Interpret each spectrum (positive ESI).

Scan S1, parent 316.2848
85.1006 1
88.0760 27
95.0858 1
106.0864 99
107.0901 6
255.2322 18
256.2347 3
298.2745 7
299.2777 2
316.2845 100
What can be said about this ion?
[M+H]+ of C18H37NO3; probably N,N-bis(2-hydroxyethyl)tetradecanamide, CCCCCCCCCCCCCC(=O)N(CCO)CCO or a near isomer. Observed at 346 s.
Chance of each structure for C18H37NO3 [M+H]+: N,N-bis(2-hydroxyethyl)tetradecanamide, CCCCCCCCCCCCCC(=O)N(CCO)CCO 73%; other 27%
Peaks: m/z 88.0760 C4H10NO+; m/z 106.0864 C4H12NO2+; m/z 255.2322 C16H31O2+ (C2H7NO lost); m/z 298.2745 C18H36NO2+ (H2O lost); m/z 316.2845 C18H38NO3+ precursor

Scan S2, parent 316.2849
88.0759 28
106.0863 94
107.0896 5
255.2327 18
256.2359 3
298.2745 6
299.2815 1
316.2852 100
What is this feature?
[M+H]+ of C18H37NO3; probably N,N-bis(2-hydroxyethyl)tetradecanamide, CCCCCCCCCCCCCC(=O)N(CCO)CCO or a near isomer. Observed at 347 s.
Chance of each structure for C18H37NO3 [M+H]+: N,N-bis(2-hydroxyethyl)tetradecanamide, CCCCCCCCCCCCCC(=O)N(CCO)CCO 73%; other 27%
Peaks: m/z 88.0759 C4H10NO+; m/z 106.0863 C4H12NO2+; m/z 255.2327 C16H31O2+ (C2H7NO lost); m/z 298.2745 C18H36NO2+ (H2O lost); m/z 316.2852 C18H38NO3+ precursor

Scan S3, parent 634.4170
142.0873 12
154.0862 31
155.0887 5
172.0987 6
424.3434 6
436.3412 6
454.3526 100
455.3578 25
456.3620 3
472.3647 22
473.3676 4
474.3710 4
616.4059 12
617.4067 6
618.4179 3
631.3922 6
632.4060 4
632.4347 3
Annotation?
Neutral losses: H2O to 616.4059, C6H10O5 to 472.3647, C6H12O6 to 454.3526. Low-mass fragments fit 154.0862 C8H12NO2+. No formula scored well. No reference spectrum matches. Observed at 351 s.

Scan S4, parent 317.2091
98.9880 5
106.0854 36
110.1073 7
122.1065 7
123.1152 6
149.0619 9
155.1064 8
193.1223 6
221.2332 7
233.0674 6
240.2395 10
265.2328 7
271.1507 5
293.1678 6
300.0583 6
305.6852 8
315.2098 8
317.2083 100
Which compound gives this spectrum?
Tentative composition C18H30NaO3+. This scan alone may not settle the call. Observed at 352 s.

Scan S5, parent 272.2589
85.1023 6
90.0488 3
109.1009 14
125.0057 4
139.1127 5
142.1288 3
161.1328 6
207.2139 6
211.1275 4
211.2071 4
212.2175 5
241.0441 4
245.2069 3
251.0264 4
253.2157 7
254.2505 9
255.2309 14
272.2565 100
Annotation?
Ion formula C16H34NO2+; adduct and structure open. Observed at 355 s.

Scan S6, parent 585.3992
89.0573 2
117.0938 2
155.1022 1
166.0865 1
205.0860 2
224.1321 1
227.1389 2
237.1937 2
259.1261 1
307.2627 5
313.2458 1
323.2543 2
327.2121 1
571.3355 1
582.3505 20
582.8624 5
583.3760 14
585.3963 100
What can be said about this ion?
Low-mass fragments fit 166.0865 C9H12NO2+. No formula scored well. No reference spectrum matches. Observed at 357 s.

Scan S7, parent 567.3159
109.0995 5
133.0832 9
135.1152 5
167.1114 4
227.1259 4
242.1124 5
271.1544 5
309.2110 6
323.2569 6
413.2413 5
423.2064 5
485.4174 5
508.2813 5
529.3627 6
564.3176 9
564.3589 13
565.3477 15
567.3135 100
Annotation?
Tentative composition C28H48NaO10+. Another ion of the same compound would help confirm this. Observed at 359 s.

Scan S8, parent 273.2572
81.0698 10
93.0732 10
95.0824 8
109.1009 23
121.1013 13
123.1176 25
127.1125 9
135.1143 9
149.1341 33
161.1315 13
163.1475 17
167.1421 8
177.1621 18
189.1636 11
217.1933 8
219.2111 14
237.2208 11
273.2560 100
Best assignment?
Ion formula C20H33+; adduct and structure open. Observed at 361 s.

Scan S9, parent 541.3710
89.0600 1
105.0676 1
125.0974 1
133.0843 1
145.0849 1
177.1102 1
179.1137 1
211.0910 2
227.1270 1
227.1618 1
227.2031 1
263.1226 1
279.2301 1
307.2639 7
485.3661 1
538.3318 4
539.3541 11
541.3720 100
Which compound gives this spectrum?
Low-mass fragments fit 89.0600 C4H9O2+. No formula scored well. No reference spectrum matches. Observed at 362 s.

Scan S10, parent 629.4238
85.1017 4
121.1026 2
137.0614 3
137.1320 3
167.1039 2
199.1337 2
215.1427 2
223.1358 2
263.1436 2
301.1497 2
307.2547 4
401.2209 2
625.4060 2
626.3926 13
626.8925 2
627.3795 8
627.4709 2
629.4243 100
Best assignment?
Low-mass fragments fit 137.1320 C10H17+, 85.1017 C6H13+. No formula scored well. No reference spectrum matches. Observed at 362 s.

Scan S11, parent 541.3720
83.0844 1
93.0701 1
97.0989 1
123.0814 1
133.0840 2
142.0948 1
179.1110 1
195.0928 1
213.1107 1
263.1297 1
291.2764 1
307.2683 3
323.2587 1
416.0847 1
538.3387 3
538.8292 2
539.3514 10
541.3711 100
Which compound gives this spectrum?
Low-mass fragments fit 93.0701 C7H9+. No formula scored well. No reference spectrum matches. Observed at 363 s.

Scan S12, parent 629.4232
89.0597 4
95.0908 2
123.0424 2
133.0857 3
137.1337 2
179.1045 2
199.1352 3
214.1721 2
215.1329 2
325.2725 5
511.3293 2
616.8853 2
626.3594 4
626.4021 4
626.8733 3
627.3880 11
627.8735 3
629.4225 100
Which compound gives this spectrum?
Tentative composition C32H62NaO10+. This spectrum alone may not be enough to confirm it. Observed at 366 s.

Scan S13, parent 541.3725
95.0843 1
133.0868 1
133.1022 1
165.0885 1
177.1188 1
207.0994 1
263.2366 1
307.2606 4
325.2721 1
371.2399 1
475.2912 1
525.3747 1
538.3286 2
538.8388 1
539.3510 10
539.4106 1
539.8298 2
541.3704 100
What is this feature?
No formula scored well. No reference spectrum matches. Observed at 366 s.

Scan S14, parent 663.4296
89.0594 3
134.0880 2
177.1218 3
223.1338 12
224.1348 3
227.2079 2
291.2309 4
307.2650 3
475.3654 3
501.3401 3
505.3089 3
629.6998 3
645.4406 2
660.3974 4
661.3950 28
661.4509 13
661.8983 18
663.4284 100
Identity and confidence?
Tentative composition C32H64NaO12+. Another ion of the same compound would help confirm this. Observed at 366 s.

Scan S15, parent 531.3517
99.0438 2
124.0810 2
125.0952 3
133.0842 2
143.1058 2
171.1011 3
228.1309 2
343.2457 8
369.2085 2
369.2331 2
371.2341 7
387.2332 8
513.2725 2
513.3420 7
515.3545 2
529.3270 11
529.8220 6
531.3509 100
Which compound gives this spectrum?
Neutral losses: H2O to 513.3420. Low-mass fragments fit 99.0438 C5H7O2+. No formula scored well. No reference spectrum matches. Observed at 367 s.

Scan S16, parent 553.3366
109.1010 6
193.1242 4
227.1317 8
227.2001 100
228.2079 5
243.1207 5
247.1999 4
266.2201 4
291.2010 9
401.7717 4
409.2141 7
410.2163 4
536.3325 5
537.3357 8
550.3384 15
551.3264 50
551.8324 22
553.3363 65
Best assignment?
Tentative composition C30H49O9+. Observed at 367 s.
Chance of each structure for C30H48O9 [M+H]+: CCCCCCCCCCCC(=O)OCCOCCOCCOCCOCCOC(=O)C(=O)c1ccccc1 14%; other 86%
Peaks: m/z 109.1010 C8H13+; m/z 227.2001 C14H27O2+; m/z 553.3363 C30H49O9+ precursor

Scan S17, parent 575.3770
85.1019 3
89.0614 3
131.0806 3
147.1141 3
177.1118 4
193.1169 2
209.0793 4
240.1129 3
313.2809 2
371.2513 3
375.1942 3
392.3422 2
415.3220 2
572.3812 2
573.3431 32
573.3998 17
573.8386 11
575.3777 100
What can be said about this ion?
Tentative composition C28H56NaO10+. This scan alone may not settle the call. Observed at 368 s.

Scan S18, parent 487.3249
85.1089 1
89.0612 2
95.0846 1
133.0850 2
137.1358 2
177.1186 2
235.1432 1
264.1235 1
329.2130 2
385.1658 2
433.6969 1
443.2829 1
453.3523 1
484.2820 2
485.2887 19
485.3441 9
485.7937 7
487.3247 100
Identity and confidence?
Tentative composition C24H48NaO8+. Another ion of the same compound would help confirm this. Observed at 368 s.

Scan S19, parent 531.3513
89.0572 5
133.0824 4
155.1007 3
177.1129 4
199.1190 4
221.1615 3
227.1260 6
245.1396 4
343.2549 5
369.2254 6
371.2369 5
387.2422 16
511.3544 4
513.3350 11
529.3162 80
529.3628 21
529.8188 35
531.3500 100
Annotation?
Tentative composition C26H52NaO9+. Another ion of the same compound would help confirm this. Some main peaks are unassigned, so the spectrum may be mixed. Observed at 369 s.

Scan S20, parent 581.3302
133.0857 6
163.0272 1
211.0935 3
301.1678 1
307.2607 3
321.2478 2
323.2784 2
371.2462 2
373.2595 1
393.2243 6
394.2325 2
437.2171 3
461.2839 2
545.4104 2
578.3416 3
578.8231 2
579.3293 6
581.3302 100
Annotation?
Ion formula C29H50NaO10+; adduct and structure open. This scan alone may not settle the call. Observed at 370 s.

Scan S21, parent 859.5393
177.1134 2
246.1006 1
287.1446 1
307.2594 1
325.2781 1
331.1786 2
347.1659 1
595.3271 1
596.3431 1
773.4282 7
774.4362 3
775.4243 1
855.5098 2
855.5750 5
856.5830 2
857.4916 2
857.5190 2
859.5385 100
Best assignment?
Tentative composition C43H80NaO15+. This scan alone may not settle the call. Observed at 370 s.

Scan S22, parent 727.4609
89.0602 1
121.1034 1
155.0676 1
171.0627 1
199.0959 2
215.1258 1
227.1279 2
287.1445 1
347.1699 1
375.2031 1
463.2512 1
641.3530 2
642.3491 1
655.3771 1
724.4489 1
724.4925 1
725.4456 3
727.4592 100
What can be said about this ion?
Tentative composition C39H67O12+. This scan alone may not settle the call. Observed at 371 s.

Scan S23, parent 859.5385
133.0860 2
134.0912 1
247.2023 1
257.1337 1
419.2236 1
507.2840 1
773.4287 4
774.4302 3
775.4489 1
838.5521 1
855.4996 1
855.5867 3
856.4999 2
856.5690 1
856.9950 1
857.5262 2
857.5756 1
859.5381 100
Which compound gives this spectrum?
Tentative composition C43H80NaO15+. This scan alone may not settle the call. Observed at 371 s.

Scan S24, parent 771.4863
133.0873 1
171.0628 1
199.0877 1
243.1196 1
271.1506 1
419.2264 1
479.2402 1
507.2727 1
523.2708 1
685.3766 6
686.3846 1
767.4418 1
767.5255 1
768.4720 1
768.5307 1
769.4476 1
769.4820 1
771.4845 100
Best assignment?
Tentative composition C41H71O13+. This scan alone may not settle the call. Observed at 371 s.

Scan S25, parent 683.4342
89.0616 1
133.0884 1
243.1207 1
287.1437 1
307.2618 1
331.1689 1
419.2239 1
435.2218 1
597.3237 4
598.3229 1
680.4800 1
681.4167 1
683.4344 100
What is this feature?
[M+H]+ of C37H62O11; best candidate, uncertain: Dereplicator Identification - 26-deoxylaidlomycin, CCC(=O)OC(C(C)C(=O)O)C(C)C1OC2(CCC(C)(C3CCC(C)(C4OC(C5OC(C)(O)C(C)CC5C)CC4C)O3)O2)CC(O)C1C. This scan alone may not settle the call. Observed at 372 s.
Chance of each structure for C37H62O11 [M+H]+: Dereplicator Identification - 26-deoxylaidlomycin, CCC(=O)OC(C(C)C(=O)O)C(C)C1OC2(CCC(C)(C3CCC(C)(C4OC(C5OC(C)(O)C(C)CC5C)CC4C)O3)O2)CC(O)C1C 63%; other 37%
Peaks: m/z 287.1437 C21H19O+; m/z 307.2618 C20H35O2+; m/z 331.1689 C23H23O2+; m/z 435.2218 C20H35O10+; m/z 597.3237 C31H49O11+ (C6H14 lost); m/z 683.4344 C37H63O11+ precursor
